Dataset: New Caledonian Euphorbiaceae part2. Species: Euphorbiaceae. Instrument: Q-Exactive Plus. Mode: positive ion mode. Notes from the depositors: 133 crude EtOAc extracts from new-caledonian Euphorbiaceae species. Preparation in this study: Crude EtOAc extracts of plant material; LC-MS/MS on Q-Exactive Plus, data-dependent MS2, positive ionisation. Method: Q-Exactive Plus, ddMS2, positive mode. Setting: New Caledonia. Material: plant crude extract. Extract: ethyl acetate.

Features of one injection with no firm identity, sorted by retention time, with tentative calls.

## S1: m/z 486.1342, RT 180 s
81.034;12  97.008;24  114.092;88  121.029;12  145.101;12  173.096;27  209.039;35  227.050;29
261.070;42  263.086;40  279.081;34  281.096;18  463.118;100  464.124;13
By mass alone: 145.101 C11H13+, 114.092 C6H12NO+, 81.034 C5H5O+.

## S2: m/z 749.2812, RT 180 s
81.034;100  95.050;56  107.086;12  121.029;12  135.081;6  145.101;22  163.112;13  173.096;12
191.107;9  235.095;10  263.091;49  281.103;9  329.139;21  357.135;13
By mass alone: 163.112 C11H15O+, 145.101 C11H13+, 135.081 C9H11O+, 107.086 C8H11+, 95.050 C6H7O+, 81.034 C5H5O+.

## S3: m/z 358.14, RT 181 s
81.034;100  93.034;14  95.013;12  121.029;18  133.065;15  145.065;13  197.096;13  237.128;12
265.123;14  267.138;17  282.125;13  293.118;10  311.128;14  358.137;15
By mass alone: 95.013 C5H3O2+, 93.034 C6H5O+, 81.034 C5H5O+.
